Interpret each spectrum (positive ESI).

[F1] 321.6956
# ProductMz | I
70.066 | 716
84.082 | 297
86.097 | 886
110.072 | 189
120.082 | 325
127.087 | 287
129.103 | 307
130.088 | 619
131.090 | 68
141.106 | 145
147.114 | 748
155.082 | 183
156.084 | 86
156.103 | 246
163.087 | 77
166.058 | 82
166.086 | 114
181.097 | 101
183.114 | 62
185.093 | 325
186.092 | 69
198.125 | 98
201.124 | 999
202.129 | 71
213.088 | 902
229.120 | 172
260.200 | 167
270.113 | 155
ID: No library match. Formula: undetermined. Low-mass fragments fit 120.082 C8H10N+, 110.072 C5H8N3+, 86.097 C5H12N+, 84.082 C5H10N+, 70.066 C4H8N+. Retention time: 2.8 min.

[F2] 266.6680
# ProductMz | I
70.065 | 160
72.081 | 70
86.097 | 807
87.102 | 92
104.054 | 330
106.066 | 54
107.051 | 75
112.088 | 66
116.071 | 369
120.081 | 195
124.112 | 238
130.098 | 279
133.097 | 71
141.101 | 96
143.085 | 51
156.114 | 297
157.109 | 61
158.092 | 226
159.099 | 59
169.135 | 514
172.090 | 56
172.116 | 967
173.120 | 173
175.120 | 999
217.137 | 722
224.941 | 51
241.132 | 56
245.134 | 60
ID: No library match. Formula: undetermined. Retention time: 2.8 min.

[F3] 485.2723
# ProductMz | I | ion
70.067 | 76 | 
84.081 | 267 | C5H10N+
86.098 | 299 | C5H12N+
101.109 | 58 | 
102.056 | 84 | C4H8NO2+
110.075 | 79 | 
129.103 | 999 | C6H13N2O+
136.078 | 65 | 
147.077 | 101 | C5H11N2O3+
147.113 | 83 | C6H15N2O2+
157.061 | 61 | C6H9N2O3+
159.080 | 65 | C11H11O+
167.086 | 59 | C13H11+
173.128 | 74 | 
186.124 | 203 | C8H16N3O2+
201.124 | 124 | C9H17N2O3+
209.094 | 114 | 
215.139 | 66 | C10H19N2O3+
217.084 | 92 | C9H9N6O+
217.116 | 61 | 
226.122 | 74 | 
244.130 | 66 | C10H18N3O4+
263.105 | 71 | C14H11N6+
283.143 | 128 | C14H21NO5+•
332.227 | 120 | 
391.190 | 94 | 
447.258 | 88 | C18H35N6O7+ (C3H2 lost)
448.265 | 56 | 
ID: Tentative composition C21H37N6O7+. This scan alone may not settle the call. Retention time: 3.0 min.

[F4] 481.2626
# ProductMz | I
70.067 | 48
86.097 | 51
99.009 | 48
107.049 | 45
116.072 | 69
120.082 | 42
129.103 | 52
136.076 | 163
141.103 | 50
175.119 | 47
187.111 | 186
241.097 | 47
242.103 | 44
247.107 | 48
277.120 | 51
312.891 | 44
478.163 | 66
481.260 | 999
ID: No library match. Formula: undetermined. Low-mass fragments fit 141.103 C7H13N2O+, 129.103 C6H13N2O+, 116.072 C5H10NO2+, 99.009 C4H3O3+, 86.097 C5H12N+. Retention time: 3.3 min.

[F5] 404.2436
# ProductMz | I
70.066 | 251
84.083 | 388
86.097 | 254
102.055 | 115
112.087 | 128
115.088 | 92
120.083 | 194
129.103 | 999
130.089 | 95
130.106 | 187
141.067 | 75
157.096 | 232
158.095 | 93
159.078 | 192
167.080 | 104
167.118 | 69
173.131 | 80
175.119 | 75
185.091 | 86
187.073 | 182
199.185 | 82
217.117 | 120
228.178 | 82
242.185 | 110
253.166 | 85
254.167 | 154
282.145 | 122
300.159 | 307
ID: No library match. Formula: undetermined. Low-mass fragments fit 141.067 C6H9N2O2+, 115.088 C5H11N2O+, 112.087 C5H10N3+, 102.055 C4H8NO2+, 86.097 C5H12N+, 70.066 C4H8N+. Retention time: 3.0 min.

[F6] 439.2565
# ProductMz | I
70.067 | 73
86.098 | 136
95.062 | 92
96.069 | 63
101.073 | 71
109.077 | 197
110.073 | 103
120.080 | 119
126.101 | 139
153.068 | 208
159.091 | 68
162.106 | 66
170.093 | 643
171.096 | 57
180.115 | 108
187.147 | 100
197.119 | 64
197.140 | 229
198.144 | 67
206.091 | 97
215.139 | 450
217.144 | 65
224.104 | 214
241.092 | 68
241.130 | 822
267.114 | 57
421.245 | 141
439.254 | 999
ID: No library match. Formula: undetermined. Low-mass fragments fit 170.093 C7H12N3O2+, 109.077 C6H9N2+, 95.062 C5H7N2+. Retention time: 3.5 min.

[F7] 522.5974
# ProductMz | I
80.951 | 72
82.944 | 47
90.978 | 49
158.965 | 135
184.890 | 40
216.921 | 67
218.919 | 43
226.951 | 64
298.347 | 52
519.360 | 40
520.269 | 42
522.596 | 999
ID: Likely inorganic or metal-containing ion. Retention time: 12.0 min.

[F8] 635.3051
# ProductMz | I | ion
101.072 | 166 | C4H9N2O+
136.076 | 34 | 
165.053 | 37 | 
181.097 | 115 | C9H13N2O2+
182.081 | 155 | C7H10N4O2+•
182.129 | 44 | C9H16N3O+
183.114 | 160 | C9H15N2O2+
191.083 | 59 | C10H11N2O2+
198.128 | 41 | C14H16N+
199.106 | 60 | 
200.140 | 159 | C9H18N3O2+
207.104 | 57 | 
209.091 | 135 | 
226.120 | 139 | C10H16N3O3+
228.133 | 41 | 
281.149 | 34 | 
319.144 | 38 | 
320.127 | 66 | 
337.152 | 999 | 
338.154 | 195 | 
355.161 | 74 | C14H27O10+
391.193 | 81 | C25H27O4+
408.224 | 167 | C18H34NO9+
409.219 | 56 | 
436.221 | 96 | 
454.228 | 55 | 
455.230 | 46 | 
635.301 | 47 | C29H43N6O10+ (precursor)
ID: [M+H]+ of C29H42N6O10; a weak lead is CC(C)C(NC(=O)C(CCC(N)=O)NC(=O)C1CCCN1C(=O)C(N)CCC(=O)O)C(=O)NC(Cc1ccc(O)cc1)C(=O)O or something close to it. Class: Carboxylic acids and derivatives. Retention time: 2.9 min.
Ranked candidates for C29H42N6O10 [M+H]+: CC(C)C(NC(=O)C(CCC(N)=O)NC(=O)C1CCCN1C(=O)C(N)CCC(=O)O)C(=O)NC(Cc1ccc(O)cc1)C(=O)O, p=0.63; other, p=0.37

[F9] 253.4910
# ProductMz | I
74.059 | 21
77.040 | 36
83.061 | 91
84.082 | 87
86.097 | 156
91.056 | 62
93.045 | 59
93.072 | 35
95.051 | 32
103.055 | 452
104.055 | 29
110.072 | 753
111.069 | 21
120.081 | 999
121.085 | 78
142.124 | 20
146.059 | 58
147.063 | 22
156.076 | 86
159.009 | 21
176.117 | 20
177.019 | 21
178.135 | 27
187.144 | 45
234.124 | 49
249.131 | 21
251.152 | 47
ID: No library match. Formula: undetermined. Retention time: 3.0 min.

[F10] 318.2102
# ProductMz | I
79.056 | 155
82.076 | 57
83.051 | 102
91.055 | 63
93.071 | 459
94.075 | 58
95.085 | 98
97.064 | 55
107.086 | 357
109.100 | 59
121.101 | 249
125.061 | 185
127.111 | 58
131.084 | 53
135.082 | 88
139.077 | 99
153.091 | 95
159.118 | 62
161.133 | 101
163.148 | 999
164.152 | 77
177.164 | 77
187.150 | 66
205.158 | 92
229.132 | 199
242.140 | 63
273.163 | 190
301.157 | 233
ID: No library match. Candidate ion formulas, none certain: C16H32NO3S+, score 0.46. Low-mass fragments fit 107.086 C8H11+, 93.071 C7H9+, 91.055 C7H7+. Retention time: 4.5 min.

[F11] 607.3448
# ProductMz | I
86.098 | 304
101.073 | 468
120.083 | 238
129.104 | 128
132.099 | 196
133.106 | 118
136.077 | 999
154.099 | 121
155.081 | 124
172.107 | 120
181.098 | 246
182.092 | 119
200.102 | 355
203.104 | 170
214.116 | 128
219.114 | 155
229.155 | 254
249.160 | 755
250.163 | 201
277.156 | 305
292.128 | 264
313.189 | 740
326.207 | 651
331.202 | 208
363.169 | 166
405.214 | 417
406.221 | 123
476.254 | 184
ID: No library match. Formula: undetermined. Low-mass fragments fit 136.077 C8H10NO+. Retention time: 3.3 min.

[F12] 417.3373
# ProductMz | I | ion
95.086 | 175 | C7H11+
105.071 | 116 | C8H9+
107.087 | 119 | C8H11+
109.102 | 255 | C8H13+
121.103 | 290 | 
123.119 | 139 | 
131.085 | 116 | 
133.101 | 181 | 
135.117 | 357 | C10H15+
147.118 | 468 | C11H15+
149.134 | 356 | 
159.118 | 193 | C12H15+
161.133 | 351 | C12H17+
163.150 | 200 | C12H19+
175.148 | 286 | C13H19+
177.166 | 101 | 
189.167 | 138 | 
201.165 | 176 | C15H21+
203.178 | 164 | 
215.179 | 235 | 
229.196 | 132 | C17H25+ (C10H20O3 lost)
243.211 | 157 | C18H27+ (C9H18O3 lost)
249.189 | 139 | 
257.227 | 148 | C19H29+ (C8H16O3 lost)
263.201 | 131 | C17H27O2+ (C10H18O lost)
399.326 | 999 | 
400.331 | 256 | 
401.341 | 118 | 
ID: Tentative composition C27H45O3+. This ion alone may not settle the call. Retention time: 6.8 min.

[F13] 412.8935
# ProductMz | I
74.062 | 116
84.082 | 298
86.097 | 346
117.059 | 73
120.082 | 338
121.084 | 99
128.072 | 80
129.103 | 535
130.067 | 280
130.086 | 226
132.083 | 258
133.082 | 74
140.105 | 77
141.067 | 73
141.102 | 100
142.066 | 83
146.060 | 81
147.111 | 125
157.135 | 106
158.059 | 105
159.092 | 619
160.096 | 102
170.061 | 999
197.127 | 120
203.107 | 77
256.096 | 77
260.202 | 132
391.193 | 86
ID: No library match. Formula: undetermined. Low-mass fragments fit 159.092 C10H11N2+, 142.066 C10H8N+, 141.067 C6H9N2O2+, 129.103 C6H13N2O+, 120.082 C8H10N+, 86.097 C5H12N+. Retention time: 3.5 min.

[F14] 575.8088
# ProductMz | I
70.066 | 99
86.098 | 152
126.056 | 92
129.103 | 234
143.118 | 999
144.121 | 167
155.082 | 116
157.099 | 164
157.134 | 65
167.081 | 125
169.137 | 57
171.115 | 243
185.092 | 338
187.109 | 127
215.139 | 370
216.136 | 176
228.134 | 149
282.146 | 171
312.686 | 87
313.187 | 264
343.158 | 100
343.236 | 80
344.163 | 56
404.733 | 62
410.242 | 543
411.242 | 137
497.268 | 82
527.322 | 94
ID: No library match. Formula: undetermined. Low-mass fragments fit 157.134 C8H17N2O+, 129.103 C6H13N2O+, 126.056 C6H8NO2+, 86.098 C5H12N+, 70.066 C4H8N+. Retention time: 3.0 min.

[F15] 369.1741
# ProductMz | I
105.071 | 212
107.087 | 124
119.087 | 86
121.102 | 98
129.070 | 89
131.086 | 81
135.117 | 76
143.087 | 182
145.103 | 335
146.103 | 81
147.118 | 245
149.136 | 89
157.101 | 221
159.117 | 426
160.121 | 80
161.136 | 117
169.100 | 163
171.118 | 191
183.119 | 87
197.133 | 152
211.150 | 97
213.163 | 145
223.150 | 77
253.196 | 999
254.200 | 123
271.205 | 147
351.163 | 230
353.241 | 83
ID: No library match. Formula: undetermined. Low-mass fragments fit 171.118 C13H15+, 159.117 C12H15+, 157.101 C12H13+, 147.118 C11H15+, 135.117 C10H15+, 131.086 C10H11+, 129.070 C10H9+, 121.102 C9H13+, 119.087 C9H11+, 105.071 C8H9+. Retention time: 4.3 min.

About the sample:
Source: Acinonyx jubatus
Instrument: maXis
Study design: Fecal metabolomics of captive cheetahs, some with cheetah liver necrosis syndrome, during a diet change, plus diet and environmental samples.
Health: healthy
Material: feces
Data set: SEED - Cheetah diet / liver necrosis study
